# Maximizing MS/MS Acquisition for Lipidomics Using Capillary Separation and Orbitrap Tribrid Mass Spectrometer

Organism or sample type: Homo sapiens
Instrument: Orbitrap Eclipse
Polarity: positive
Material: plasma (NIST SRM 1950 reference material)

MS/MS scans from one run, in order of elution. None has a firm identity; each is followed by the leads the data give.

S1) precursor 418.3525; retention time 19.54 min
55.054 2
57.033 8 C3H5O+
57.070 15 C4H9+
61.028 1
67.054 4
69.070 4
71.085 14 C5H11+
81.070 12 C6H9+
83.085 9 C6H11+
85.101 11 C6H13+
95.085 18 C7H11+
97.101 12 C7H13+
109.101 15 C8H13+
111.116 6 C8H15+
117.054 100 C5H9O3+
119.086 1
123.116 6 C9H15+
125.133 2
137.132 3
142.086 2
200.764 1
249.067 5
249.259 1
250.070 5
267.267 7 C18H35O+
285.278 3
305.129 9
306.133 22
306.351 1
341.305 32 C21H41O3+ (C2H7NO2 lost)
361.192 8
362.196 45
362.247 2
383.315 89 C23H43O4+ (H2O + NH3 lost)
Best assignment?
Ion formula probably C23H48NO5+.

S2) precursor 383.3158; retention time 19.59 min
55.054 10 C4H7+
57.070 96 C4H9+
58.073 29
67.054 21 C5H7+
68.057 9
69.070 24 C5H9+
71.085 86 C5H11+
72.089 32
73.047 19
81.070 48 C6H9+
82.073 21
83.085 35 C6H11+
84.089 17
85.101 52 C6H13+
86.104 27
91.057 14
95.085 79 C7H11+
96.089 47
97.101 46 C7H13+
98.104 24
99.044 19 C5H7O2+
109.101 39 C8H13+
110.104 27
111.117 17 C8H15+
112.120 10
123.117 24 C9H15+
124.120 14
149.044 30
167.055 17
221.084 44
225.042 100
227.022 18
239.095 34
269.274 13
295.103 10
299.061 13
What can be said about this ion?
Composition C23H43O4+; not identified further. This scan alone may not settle the call.

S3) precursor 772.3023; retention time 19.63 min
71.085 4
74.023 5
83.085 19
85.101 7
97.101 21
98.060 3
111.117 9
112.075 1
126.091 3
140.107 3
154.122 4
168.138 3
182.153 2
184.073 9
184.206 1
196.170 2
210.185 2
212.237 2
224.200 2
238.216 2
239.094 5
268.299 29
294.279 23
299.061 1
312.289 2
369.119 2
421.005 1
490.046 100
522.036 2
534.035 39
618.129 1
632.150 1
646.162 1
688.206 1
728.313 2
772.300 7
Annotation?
Low-mass fragments fit 111.117 C8H15+, 97.101 C7H13+, 85.101 C6H13+, 83.085 C6H11+, 74.023 C2H4NO2+. No confident formula. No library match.

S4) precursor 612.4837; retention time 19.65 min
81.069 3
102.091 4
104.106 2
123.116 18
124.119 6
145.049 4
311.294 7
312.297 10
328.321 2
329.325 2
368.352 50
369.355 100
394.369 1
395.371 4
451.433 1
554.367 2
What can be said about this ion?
Ion formula probably C35H66NO7+.

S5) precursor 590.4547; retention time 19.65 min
86.096 3
102.128 28 C6H16N+
103.131 6
104.107 100 C5H14NO+
105.110 18
125.000 3
184.073 10 C5H15NO4P+
185.077 2
479.235 3
535.305 1
Identity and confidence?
Likely the lipid LPC O-24:2 (C32H64NO6P, [M+H]+).

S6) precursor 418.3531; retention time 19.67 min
57.033 12 C3H5O+
57.070 22 C4H9+
61.028 6 C2H5O2+
71.085 39 C5H11+
72.089 10
83.010 6
85.101 21 C6H13+
86.104 9
97.101 5 C7H13+
117.054 89 C5H9O3+
118.057 43
119.059 22
141.143 5
149.023 52
150.026 21
171.137 100 C10H19O2+
291.028 5
341.305 7 C21H41O3+ (C2H7NO2 lost)
342.307 11
343.311 47
360.331 6
385.321 9
Which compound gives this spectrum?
Ion formula probably C23H48NO5+.

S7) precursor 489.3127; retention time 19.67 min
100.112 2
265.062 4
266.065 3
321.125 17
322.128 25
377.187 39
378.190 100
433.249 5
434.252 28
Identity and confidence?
Composition C29H46O4P+; not identified further. This scan alone may not settle the call. Much of the strong signal is not assigned to this ion.

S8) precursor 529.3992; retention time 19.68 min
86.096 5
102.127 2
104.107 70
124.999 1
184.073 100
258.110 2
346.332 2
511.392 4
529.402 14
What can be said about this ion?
Ranked ion formulas (unconfirmed): C32H53N2O4+ 0.85; C25H58N2O7P+ 0.13. If C32H53N2O4+: fragments: 104.107 C5H14NO+, 86.096 C5H12N+. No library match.

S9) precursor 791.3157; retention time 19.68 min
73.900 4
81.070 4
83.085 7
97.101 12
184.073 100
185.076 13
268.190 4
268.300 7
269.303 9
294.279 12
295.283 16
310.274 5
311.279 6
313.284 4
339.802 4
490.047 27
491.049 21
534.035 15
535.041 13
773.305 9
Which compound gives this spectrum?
Low-mass fragments fit 97.101 C7H13+, 83.085 C6H11+. No confident formula. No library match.

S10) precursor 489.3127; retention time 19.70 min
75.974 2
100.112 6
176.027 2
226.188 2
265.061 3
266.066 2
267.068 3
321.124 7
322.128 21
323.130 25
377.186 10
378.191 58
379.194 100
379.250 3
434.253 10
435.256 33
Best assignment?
Composition C29H46O4P+; not identified further. This scan alone may not settle the call. Much of the strong signal is not assigned to this ion.

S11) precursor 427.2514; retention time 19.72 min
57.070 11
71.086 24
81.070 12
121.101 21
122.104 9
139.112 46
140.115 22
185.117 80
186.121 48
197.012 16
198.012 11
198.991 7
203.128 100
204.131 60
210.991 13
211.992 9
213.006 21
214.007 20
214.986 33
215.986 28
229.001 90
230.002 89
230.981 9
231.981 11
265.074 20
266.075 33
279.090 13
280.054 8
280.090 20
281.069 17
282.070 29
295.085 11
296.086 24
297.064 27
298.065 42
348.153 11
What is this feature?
Low-mass fragments fit 139.112 C9H15O+, 121.101 C9H13+, 81.070 C6H9+, 71.086 C5H11+, 57.070 C4H9+. No confident formula. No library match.

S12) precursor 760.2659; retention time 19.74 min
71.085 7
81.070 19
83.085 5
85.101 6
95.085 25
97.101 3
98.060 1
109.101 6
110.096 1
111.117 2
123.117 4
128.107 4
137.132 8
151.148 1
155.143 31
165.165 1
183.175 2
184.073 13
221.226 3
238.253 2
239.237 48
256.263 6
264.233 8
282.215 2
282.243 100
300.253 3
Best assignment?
Low-mass fragments fit 155.143 C10H19O+, 137.132 C10H17+, 109.101 C8H13+, 95.085 C7H11+, 85.101 C6H13+, 83.085 C6H11+, 81.070 C6H9+, 71.085 C5H11+. No confident formula. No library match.

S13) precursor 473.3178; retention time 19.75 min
118.942 1
123.116 2
154.986 2
155.924 1
249.067 2
267.177 1
305.130 19 C17H22O3P+
361.192 100 C21H30O3P+
417.255 30 C25H38O3P+ (C4H8 lost)
473.318 5 C29H46O3P+ (precursor)
What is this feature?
Ion formula probably C29H46O3P+. Class: Benzene and substituted derivatives.
Ranked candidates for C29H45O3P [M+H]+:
CC(C)(C)c1ccc(OP(C)(=O)Oc2ccc(C(C)(C)C)cc2C(C)(C)C)c(C(C)(C)C)c1 0.30
bis(2,4-ditert-butylphenyl) methyl phosphite, COP(Oc1ccc(C(C)(C)C)cc1C(C)(C)C)Oc1ccc(C(C)(C)C)cc1C(C)(C)C 0.11
Cc1cc(C(C)(C)C)c(OP(O)Oc2ccc(C(C)(C)C)cc2C(C)(C)C)c(C(C)(C)C)c1 0.04
Cc1cc(C(C)(C)C)cc(C(C)(C)C)c1OP(O)Oc1ccc(C(C)(C)C)cc1C(C)(C)C 0.03
not listed 0.52

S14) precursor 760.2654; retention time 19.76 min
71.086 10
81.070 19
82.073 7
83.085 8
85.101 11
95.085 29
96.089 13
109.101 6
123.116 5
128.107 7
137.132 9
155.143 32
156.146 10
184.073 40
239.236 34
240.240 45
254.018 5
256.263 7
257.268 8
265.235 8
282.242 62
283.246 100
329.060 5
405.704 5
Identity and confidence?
Low-mass fragments fit 155.143 C10H19O+, 137.132 C10H17+, 128.107 C7H14NO+, 109.101 C8H13+, 95.085 C7H11+, 85.101 C6H13+, 83.085 C6H11+, 81.070 C6H9+, 71.086 C5H11+. No confident formula. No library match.

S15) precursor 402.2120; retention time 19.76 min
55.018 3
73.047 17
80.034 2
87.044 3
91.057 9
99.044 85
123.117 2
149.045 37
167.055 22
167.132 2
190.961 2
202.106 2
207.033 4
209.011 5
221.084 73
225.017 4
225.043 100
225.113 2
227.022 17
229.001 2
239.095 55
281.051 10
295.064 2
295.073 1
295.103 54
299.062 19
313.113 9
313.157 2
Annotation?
Reads as siloxane background ion.

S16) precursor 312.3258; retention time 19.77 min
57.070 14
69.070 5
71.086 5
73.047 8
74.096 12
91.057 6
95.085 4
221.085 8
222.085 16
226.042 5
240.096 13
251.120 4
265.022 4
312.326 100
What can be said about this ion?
Ion formula probably C20H42NO+.
